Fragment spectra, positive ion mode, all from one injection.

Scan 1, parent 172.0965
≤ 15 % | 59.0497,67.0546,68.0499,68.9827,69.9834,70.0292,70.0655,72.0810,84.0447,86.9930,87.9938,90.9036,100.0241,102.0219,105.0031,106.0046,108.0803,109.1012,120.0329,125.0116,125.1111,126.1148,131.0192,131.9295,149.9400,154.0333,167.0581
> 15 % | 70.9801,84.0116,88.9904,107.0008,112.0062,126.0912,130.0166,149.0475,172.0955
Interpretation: Tentative composition C8H14NO3+. This spectrum alone may not be enough to confirm it. Much of the strong signal is not assigned to this ion. The spectrum may be mixed. Retention time: 189 s. Energy setting: 40.

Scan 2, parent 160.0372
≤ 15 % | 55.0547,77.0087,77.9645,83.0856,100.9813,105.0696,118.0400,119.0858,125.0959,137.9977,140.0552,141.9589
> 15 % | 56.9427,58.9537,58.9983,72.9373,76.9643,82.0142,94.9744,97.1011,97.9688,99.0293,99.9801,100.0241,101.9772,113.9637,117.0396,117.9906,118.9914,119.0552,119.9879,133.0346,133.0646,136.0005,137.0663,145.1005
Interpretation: Losses from the precursor: C3H6 to 117.9906. No formula scored well. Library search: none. The spectrum may be mixed. Retention time: 194 s. Energy setting: 40.

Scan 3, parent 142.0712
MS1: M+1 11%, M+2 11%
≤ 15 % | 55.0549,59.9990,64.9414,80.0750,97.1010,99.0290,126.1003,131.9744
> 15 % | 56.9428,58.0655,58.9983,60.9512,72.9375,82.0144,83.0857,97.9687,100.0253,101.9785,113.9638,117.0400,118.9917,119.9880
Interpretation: Losses from the precursor: C3H6 to 100.0253. Fragments with one fitting formula: 55.0549 C4H7+. No formula scored well. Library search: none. Retention time: 195 s. Energy setting: 40.

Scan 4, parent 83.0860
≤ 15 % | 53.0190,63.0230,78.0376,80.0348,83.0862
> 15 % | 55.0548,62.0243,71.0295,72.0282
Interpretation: Fragments with one fitting formula: 55.0548 C4H7+. No formula scored well. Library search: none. The spectrum may be mixed. Retention time: 204 s. Energy setting: 40.

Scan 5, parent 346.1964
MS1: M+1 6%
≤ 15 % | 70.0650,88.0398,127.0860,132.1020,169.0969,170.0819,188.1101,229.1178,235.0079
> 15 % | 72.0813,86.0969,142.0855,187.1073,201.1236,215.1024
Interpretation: Tentatively Asp-Val-Leu, CC(C)CC(NC(=O)C(NC(=O)C(N)CC(=O)O)C(C)C)C(=O)O or a related isomer (C15H27N3O6, [M+H]+). Likely class: Polypeptides. (p = 0.51). Retention time: 210 s. Energy setting: 40.
Chance of each structure for C15H27N3O6 [M+H]+: 29% Asp-Val-Leu, CC(C)CC(NC(=O)C(NC(=O)C(N)CC(=O)O)C(C)C)C(=O)O; 12% Asp-Val-Ile, CCC(C)C(NC(=O)C(NC(=O)C(N)CC(=O)O)C(C)C)C(=O)O; 59% other
Fragment ions: 70.0650: C4H8N+; 72.0813: C4H10N+; 86.0969: C5H12N+; 88.0398: C3H6NO2+; 127.0860: C6H11N2O+; 132.1020: C6H14NO2+; 142.0855: C7H12NO2+; 169.0969: C8H13N2O2+; 187.1073: C8H15N2O3+; 201.1236: C9H17N2O3+; 215.1024: C9H15N2O4+; 229.1178: C10H17N2O4+

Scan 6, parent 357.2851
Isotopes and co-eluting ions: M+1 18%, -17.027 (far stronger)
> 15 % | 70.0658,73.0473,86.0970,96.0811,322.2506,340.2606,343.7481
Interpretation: Tentative composition C18H37N4O3+. (p = 0.82). Retention time: 213 s. Energy setting: 40.
Fragment ions: 70.0658: C4H8N+; 86.0970: C5H12N+; 96.0811: C6H10N+; 340.2606: C18H34N3O3+ (loss of NH3)

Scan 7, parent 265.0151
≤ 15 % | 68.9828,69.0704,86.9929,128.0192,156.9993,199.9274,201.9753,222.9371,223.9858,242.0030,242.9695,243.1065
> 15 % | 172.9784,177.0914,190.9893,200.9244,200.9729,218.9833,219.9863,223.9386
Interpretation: Reads as inorganic or metal-containing ion. (p = 0.80). Retention time: 232 s. Energy setting: 40.

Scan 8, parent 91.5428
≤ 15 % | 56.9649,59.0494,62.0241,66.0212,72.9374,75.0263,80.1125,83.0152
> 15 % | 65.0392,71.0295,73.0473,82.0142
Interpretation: No formula scored well. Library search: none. The spectrum may be mixed. Retention time: 234 s. Energy setting: 40.

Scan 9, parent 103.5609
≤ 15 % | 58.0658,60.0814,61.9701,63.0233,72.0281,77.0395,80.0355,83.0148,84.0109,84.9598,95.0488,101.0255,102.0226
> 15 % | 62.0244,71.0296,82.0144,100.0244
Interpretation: No formula scored well. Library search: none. The spectrum may be mixed. Retention time: 237 s. Energy setting: 40.

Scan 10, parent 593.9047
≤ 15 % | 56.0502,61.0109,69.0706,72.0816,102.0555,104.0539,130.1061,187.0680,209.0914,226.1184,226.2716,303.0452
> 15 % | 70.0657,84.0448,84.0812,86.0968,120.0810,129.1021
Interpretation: Fragments with one fitting formula: 129.1021 C6H13N2O+, 120.0810 C8H10N+, 102.0555 C4H8NO2+, 86.0968 C5H12N+, 84.0812 C5H10N+, 84.0448 C4H6NO+, 70.0657 C4H8N+. No formula scored well. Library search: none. The spectrum may be mixed. Retention time: 239 s. Energy setting: 40.

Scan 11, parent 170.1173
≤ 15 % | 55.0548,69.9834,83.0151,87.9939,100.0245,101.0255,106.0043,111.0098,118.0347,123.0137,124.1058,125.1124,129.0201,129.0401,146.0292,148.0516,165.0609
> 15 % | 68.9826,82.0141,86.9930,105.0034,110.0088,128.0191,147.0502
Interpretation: Tentative composition C9H16NO2+. Another ion of the same compound would help confirm this. Much of the strong signal is not assigned to this ion. The spectrum may be mixed. Retention time: 242 s. Energy setting: 40.

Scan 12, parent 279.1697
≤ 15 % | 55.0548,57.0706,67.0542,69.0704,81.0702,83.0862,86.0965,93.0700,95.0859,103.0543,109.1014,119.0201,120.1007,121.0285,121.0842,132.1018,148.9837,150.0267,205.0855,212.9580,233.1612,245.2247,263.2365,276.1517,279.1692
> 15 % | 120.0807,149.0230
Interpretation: Tentatively H-Ile-Phe, CCC(C)C(N)C(=O)NC(Cc1ccccc1)C(=O)O or a related isomer (C15H22N2O3, [M+H]+). Likely class: Carboxylic acids and derivatives. (p = 0.60) The spectrum may be mixed. Retention time: 244 s. Energy setting: 40.
Chance of each structure for C15H22N2O3 [M+H]+: 12% H-Leu-Phe-OH, CC(C)CC(N)C(=O)NC(Cc1ccccc1)C(=O)O; 6% H-Phe-Leu-OH, CC(C)CC(NC(=O)C(N)Cc1ccccc1)C(=O)O; 5% H-Ile-Phe, CCC(C)C(N)C(=O)NC(Cc1ccccc1)C(=O)O; 3% Phenylalanylisoleucine, CCC(C)C(NC(=O)C(N)Cc1ccccc1)C(=O)O; 74% other
Fragment ions: 57.0706: C4H9+; 81.0702: C6H9+; 86.0965: C5H12N+; 120.0807: C8H10N+; 149.0230: C8H5O3+; 279.1692: C15H23N2O3+ (precursor)

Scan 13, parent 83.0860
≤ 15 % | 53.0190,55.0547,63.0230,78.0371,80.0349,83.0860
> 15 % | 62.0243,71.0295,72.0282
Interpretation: Fragments with one fitting formula: 55.0547 C4H7+. No formula scored well. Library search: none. The spectrum may be mixed. Retention time: 251 s. Energy setting: 40.

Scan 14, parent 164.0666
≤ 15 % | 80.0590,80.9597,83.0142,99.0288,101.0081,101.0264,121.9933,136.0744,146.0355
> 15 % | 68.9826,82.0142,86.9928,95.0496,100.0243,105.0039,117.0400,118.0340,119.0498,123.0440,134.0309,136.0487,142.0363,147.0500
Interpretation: Probably not a sample metabolite as such: magnesium adduct ion, MgC6H10N3O+. (p = 0.72). Retention time: 256 s. Energy setting: 40.

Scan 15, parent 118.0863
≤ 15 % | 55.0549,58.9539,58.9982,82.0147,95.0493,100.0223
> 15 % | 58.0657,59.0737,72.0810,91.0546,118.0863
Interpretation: Composition C5H12NO2+; not identified further. The spectrum may be mixed. Retention time: 270 s. Energy setting: 40.

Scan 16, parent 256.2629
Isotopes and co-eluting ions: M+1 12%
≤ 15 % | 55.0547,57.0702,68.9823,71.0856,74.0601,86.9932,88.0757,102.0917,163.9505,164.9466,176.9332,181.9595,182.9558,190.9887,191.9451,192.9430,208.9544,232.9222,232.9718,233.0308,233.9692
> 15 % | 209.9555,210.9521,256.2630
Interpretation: Composition C16H34NO+; not identified further. Retention time: 271 s. Energy setting: 40.

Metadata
Species: Homo sapiens
Acquired on: Thermo Q Exactive HF-X Orbitrap
Study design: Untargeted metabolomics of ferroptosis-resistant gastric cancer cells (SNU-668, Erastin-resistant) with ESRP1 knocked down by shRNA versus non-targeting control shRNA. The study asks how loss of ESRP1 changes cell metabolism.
Material: gastric cancer cells
Method: positive ion mode
Strain: SNU-668 Erastin-resistant
Genotype: ESRP1 knockdown (shRNA)
Sample: sample source: siESRP1_1
Title: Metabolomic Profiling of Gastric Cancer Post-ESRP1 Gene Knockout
